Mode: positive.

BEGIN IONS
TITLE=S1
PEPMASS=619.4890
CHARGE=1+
339.250 100 C18H36NaO4+
340.254 23
619.490 72 C36H68NaO6+ (precursor)
END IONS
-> Ion formula probably C36H68NaO6+. Retention 355 s.

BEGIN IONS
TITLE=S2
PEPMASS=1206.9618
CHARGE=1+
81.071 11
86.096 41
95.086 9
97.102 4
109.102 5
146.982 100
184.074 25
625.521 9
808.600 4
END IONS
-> Fragments with one fitting formula: 95.086 C7H11+, 86.096 C5H12N+, 81.071 C6H9+. Retention 354 s.

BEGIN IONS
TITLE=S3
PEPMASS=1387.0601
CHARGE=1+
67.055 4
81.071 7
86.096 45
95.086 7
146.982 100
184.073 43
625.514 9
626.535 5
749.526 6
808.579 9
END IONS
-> Fragments with one fitting formula: 95.086 C7H11+, 86.096 C5H12N+, 81.071 C6H9+. Retention 369 s.

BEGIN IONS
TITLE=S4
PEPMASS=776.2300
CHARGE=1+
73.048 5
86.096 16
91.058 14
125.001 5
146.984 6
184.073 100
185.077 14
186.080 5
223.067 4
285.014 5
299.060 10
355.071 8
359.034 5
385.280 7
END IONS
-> Reads as siloxane background ion. A better scan would help confirm this. Retention 370 s.

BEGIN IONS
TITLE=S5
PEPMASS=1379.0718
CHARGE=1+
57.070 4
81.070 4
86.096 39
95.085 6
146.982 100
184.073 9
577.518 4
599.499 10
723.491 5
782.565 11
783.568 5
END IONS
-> Fragments with one fitting formula: 95.085 C7H11+, 86.096 C5H12N+. Retention 359 s.

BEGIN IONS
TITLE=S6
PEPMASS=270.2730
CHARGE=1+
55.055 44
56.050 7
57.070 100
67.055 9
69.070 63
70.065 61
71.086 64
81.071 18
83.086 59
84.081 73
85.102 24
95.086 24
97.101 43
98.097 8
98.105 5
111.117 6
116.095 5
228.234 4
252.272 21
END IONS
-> Fragments with one fitting formula: 70.065 C4H8N+, 69.070 C5H9+, 67.055 C5H7+, 57.070 C4H9+, 56.050 C3H6N+, 55.055 C4H7+. Retention 354 s.

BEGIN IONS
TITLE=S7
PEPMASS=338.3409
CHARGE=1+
55.055 19 C4H7+
57.070 47 C4H9+
67.054 16 C5H7+
69.070 65 C5H9+
71.086 38 C5H11+
81.070 45 C6H9+
83.086 75 C6H11+
85.101 23 C6H13+
86.060 12 C4H8NO+
93.070 15 C7H9+
95.085 48 C7H11+
97.065 19 C6H9O+
97.101 75 C7H13+
100.076 22 C5H10NO+
107.085 18 C8H11+
109.101 31 C8H13+
111.080 20 C7H11O+
111.117 42 C8H15+
114.091 27 C6H12NO+
121.101 28 C9H13+
123.117 18 C9H15+
125.096 15 C8H13O+
125.132 10 C9H17+
128.107 18 C7H14NO+
135.117 36 C10H15+
137.132 10 C10H17+
139.112 11 C9H15O+
142.123 11 C8H16NO+
149.132 25 C11H17+
163.148 16 C12H19+
177.164 9 C13H21+
303.303 34 C22H39+ (loss of H2O + NH3)
304.306 9
321.314 43 C22H41O+ (loss of NH3)
322.317 15
338.341 100 C22H44NO+ (precursor)
END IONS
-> Likely formula C22H43NO ([M+H]+, ion C22H44NO+). Likely class: Fatty Acyls. Retention 359 s.

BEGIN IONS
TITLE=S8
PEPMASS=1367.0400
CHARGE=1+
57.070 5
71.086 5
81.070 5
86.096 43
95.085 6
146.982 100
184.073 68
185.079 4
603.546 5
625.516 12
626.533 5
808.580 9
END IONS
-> Fragments with one fitting formula: 95.085 C7H11+, 86.096 C5H12N+, 81.070 C6H9+, 57.070 C4H9+. Retention 367 s.

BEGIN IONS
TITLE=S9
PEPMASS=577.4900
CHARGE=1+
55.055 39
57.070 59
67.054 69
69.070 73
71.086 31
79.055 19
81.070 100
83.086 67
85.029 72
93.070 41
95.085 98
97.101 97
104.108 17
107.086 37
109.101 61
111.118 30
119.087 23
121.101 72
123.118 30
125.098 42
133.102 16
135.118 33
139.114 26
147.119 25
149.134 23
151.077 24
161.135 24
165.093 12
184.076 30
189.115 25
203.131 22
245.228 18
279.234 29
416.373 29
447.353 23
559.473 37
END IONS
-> Fragments with one fitting formula: 133.102 C10H13+, 121.101 C9H13+, 109.101 C8H13+, 107.086 C8H11+, 104.108 C5H14NO+, 97.101 C7H13+, 95.085 C7H11+, 93.070 C7H9+, 85.029 C4H5O2+, 83.086 C6H11+, 81.070 C6H9+, 79.055 C6H7+, 71.086 C5H11+, 69.070 C5H9+, 67.054 C5H7+, 57.070 C4H9+, 55.055 C4H7+. Retention 355 s.

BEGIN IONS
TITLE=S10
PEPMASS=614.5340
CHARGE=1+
55.055 24 C4H7+
57.070 40 C4H9+
67.054 22 C5H7+
69.070 79 C5H9+
71.086 28 C5H11+
81.070 63 C6H9+
83.086 93 C6H11+
93.070 15 C7H9+
95.085 58 C7H11+
97.101 100 C7H13+
107.085 18 C8H11+
109.101 44 C8H13+
111.117 56 C8H15+
119.086 19 C9H11+
121.101 24 C9H13+
123.117 27 C9H15+
125.133 23 C9H17+
133.101 30 C10H13+
135.117 20 C10H15+
147.117 26 C11H15+
149.133 21 C11H17+
151.112 19 C10H15O+
161.132 27 C12H17+
163.148 16 C12H19+
165.127 22 C11H17O+
175.148 22 C13H19+
179.143 19 C12H19O+
245.226 66 C18H29+
246.229 15
263.236 84 C18H31O+
264.240 21
281.247 90 C18H33O2+
282.250 19
299.257 71 C18H35O3+
300.260 15
447.346 15
END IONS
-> Ion formula probably C36H72NO6+. Retention 358 s.

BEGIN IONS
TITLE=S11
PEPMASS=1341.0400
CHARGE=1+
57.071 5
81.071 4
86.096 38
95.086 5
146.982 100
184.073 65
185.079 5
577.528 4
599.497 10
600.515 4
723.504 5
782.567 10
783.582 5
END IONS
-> Fragments with one fitting formula: 95.086 C7H11+, 86.096 C5H12N+. Retention 367 s.

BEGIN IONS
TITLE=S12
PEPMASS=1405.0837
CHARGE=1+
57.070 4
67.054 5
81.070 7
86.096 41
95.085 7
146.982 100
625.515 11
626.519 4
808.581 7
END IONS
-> Fragments with one fitting formula: 95.085 C7H11+, 86.096 C5H12N+, 81.070 C6H9+. Retention 357 s.

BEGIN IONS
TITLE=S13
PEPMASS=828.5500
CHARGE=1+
86.096 21 C5H12N+
125.001 4
146.982 18
184.073 100 C5H15NO4P+
185.077 5
END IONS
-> Likely the lipid PC 40:9 (C48H78NO8P, [M+H]+). Retention 364 s.

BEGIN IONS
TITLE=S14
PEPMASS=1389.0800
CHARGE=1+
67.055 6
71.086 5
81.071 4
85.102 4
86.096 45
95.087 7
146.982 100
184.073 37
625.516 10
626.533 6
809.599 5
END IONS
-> Fragments with one fitting formula: 86.096 C5H12N+, 67.055 C5H7+. Retention 365 s.

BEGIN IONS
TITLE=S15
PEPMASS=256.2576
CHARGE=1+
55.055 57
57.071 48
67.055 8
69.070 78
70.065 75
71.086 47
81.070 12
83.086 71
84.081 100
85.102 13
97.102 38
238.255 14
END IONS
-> Fragments with one fitting formula: 55.055 C4H7+. Retention 354 s.

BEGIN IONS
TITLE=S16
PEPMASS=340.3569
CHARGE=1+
57.070 3 C4H9+
69.071 1 C5H9+
71.049 2 C4H7O+
71.086 2 C5H11+
86.096 1 C5H12N+
88.076 21 C4H10NO+
89.079 1
184.073 5
262.252 3
298.310 3 C19H40NO+ (loss of C3H6)
299.312 2
340.357 100 C22H46NO+ (precursor)
END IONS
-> [M+H]+ of C22H45NO; a weak lead is N-octadecylbutanamide, CCCCCCCCCCCCCCCCCCNC(=O)CCC or something close to it. Retention 364 s.
Chance of each structure for C22H45NO [M+H]+: N-octadecylbutanamide, CCCCCCCCCCCCCCCCCCNC(=O)CCC 0.38 | Docosanamide, CCCCCCCCCCCCCCCCCCCCCC(N)=O 0.18 | 2-methyl-N-octadecylpropanamide, CCCCCCCCCCCCCCCCCCNC(=O)C(C)C 0.03 | something else 0.41

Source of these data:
Organism or sample type: Homo sapiens
Instrument: Q Exactive
Preparation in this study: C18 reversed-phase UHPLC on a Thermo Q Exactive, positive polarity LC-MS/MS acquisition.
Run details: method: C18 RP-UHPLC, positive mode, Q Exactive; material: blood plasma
Study: ONR HumanStudy
Repository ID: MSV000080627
